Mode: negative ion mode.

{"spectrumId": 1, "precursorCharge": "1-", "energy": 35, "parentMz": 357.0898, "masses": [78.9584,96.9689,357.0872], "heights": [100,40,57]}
Likely Phosphopantetheine, CC(C)(COP(=O)(O)O)C(O)C(=O)NCCC(=O)NCCS (C11H23N2O7PS, [M-H]-). RT 7.8 min.
Peak assignments: 78.9584: O3P- metaphosphate; 96.9689: H2O4P- dihydrogen phosphate; 357.0872: C11H22N2O7PS- precursor
Candidates for C11H23N2O7PS [M-H]-, with the chance of each: Phosphopantetheine, CC(C)(COP(=O)(O)O)C(O)C(=O)NCCC(=O)NCCS (80%); something else (20%)

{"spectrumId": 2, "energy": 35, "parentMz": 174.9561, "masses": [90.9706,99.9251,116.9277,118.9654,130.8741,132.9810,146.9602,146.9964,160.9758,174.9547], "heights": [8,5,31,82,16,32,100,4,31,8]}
Reads as calcium adduct ion (CaC3H3O6-). RT 7.9 min.

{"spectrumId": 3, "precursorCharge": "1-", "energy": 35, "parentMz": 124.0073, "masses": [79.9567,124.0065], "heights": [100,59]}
C2H6NO3S-; most likely C2H7NO3S as [M-H]-. No structure assigned. A better scan would help confirm this. RT 7.8 min.
Candidates for C2H7NO3S [M-H]-, with the chance of each: Taurine, NCCS(=O)(=O)O (43%); dimethylsulfamic acid, CN(C)S(=O)(=O)O (3%); something else (54%)

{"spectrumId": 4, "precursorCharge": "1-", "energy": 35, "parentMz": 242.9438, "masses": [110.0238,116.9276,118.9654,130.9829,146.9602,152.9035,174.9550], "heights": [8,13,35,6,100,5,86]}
Reads as inorganic or metal-containing ion. A better scan would help confirm this. RT 7.8 min.

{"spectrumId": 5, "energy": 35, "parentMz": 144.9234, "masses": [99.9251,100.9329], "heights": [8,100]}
Reads as inorganic or metal-containing ion. RT 7.8 min.

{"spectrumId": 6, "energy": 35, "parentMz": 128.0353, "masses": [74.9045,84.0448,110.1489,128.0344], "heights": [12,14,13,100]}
The ion is C5H6NO3-. RT 7.9 min.

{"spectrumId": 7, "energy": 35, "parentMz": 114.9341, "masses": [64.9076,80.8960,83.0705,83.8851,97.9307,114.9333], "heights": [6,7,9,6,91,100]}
Reads as inorganic or metal-containing ion. RT 7.9 min.

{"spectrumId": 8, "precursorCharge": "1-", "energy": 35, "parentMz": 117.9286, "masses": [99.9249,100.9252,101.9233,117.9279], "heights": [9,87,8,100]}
Reads as inorganic or metal-containing ion. A better scan would help confirm this. RT 7.8 min.

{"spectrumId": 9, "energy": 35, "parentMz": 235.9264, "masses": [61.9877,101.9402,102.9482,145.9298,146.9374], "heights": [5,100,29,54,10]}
Reads as inorganic or metal-containing ion. RT 7.9 min.

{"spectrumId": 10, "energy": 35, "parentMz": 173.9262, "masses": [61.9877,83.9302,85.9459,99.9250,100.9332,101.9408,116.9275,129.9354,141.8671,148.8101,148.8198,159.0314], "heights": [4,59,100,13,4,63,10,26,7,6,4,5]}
Reads as inorganic or metal-containing ion. RT 7.9 min.

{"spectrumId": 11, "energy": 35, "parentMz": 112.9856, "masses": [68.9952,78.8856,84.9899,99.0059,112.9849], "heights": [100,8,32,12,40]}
Likely Trifluoroacetic acid, O=C(O)C(F)(F)F (C2HF3O2, [M-H]-). RT 7.9 min.
Peak assignments: 68.9952: CF3- (loss of CO2); 84.9899: CF3O- (loss of CO); 112.9849: C2F3O2- precursor
Candidates for C2HF3O2 [M-H]-, with the chance of each: Trifluoroacetic acid, O=C(O)C(F)(F)F (80%); something else (20%)

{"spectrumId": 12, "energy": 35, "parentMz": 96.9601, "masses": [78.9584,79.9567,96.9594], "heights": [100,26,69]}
Reads as inorganic or metal-containing ion. The spectrum may be mixed. RT 7.9 min.

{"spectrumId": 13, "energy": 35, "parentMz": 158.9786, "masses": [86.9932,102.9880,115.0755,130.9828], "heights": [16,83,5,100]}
Reads as magnesium adduct ion (MgC3H3O6-). RT 7.9 min.

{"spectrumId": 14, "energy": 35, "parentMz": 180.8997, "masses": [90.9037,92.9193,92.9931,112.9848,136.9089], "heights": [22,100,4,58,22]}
Reads as inorganic or metal-containing ion. The spectrum may be mixed. RT 7.9 min.

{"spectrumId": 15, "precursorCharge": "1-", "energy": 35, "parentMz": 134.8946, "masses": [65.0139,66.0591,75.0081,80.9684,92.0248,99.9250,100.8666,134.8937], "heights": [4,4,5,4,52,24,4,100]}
Reads as inorganic or metal-containing ion. A better scan would help confirm this. The spectrum may be mixed. RT 7.9 min.

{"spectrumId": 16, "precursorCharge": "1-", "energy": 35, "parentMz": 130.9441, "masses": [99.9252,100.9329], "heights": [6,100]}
Reads as inorganic or metal-containing ion. RT 7.8 min.

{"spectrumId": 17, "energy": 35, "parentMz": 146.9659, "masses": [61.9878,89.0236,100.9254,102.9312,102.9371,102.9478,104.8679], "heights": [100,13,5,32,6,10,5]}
Reads as inorganic or metal-containing ion. A better scan would help confirm this. RT 7.8 min.

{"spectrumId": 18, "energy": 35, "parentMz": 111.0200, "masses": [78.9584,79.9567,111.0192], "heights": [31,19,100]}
Best ion formula, uncertain: C4H3N2O2-. A better scan would help confirm this. RT 7.9 min.

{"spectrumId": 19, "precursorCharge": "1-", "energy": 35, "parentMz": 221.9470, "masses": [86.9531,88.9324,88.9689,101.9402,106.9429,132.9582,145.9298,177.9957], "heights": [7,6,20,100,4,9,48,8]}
Reads as inorganic or metal-containing ion. RT 7.9 min.

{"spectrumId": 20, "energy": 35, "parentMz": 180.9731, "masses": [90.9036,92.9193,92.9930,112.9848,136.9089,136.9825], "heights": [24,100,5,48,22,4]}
The ion is C3HF3NaO4-. This ion alone may not settle the call. Much of the strong signal is not assigned to this ion. The spectrum may be mixed. RT 7.8 min.

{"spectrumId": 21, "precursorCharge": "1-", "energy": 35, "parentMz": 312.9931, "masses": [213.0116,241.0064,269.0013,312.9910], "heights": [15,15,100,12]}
C14H5N2O5S-; most likely C14H6N2O5S as [M-H]-. No structure assigned. RT 7.9 min.

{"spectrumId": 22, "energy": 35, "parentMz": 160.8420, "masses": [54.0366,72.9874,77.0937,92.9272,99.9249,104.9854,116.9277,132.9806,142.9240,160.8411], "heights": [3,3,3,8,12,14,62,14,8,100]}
Reads as inorganic or metal-containing ion. RT 7.8 min.

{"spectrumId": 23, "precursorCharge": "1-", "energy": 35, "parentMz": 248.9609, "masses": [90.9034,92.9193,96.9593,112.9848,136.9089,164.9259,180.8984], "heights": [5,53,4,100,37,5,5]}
Reads as inorganic or metal-containing ion. A better scan would help confirm this. RT 7.9 min.

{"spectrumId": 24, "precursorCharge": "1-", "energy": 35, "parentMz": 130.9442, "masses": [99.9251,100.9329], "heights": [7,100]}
Reads as inorganic or metal-containing ion. RT 7.9 min.

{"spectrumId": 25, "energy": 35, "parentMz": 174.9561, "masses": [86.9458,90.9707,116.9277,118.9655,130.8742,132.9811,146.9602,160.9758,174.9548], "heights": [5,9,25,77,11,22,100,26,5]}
Reads as calcium adduct ion (CaC3H3O6-). RT 7.8 min.

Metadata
Species: Homo sapiens
MS platform: Thermo Fusion Tribrid Orbitrap
Study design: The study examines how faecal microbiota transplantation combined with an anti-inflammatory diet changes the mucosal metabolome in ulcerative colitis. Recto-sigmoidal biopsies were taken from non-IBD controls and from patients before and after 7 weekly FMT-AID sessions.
Sample metadata: treatment: none (non-IBD control); clinical group: non-IBD control; material: colon biopsy; sample source: Biopsy; factor: Control
Study: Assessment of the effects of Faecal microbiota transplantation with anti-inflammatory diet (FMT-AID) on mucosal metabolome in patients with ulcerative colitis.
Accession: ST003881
